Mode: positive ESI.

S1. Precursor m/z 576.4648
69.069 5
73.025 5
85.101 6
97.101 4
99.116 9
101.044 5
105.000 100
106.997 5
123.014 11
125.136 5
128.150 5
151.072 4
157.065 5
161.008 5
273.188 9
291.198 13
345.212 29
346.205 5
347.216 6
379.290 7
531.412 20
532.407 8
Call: Ion C32H66NO5S+, likely [M+NH4]+ of C32H62O5S; structure open. A better scan would help confirm this. Retention time: 644 s.
Fragment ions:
291.198 C15H31O3S+
273.188 C15H29O2S+
157.065 C11H9O+
106.997 C2H3O5+
105.000 C3H5O2S+
99.116 C7H15+
97.101 C7H13+
85.101 C6H13+
69.069 C5H9+

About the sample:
Instrument: impact
Preparation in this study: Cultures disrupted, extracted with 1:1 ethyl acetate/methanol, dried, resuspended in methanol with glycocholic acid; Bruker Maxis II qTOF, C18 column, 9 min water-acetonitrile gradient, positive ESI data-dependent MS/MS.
Time: 72 h
Setting: static 24-well plate, 37 C
Medium: ASMDM artificial sputum medium
Run type: medium control
Data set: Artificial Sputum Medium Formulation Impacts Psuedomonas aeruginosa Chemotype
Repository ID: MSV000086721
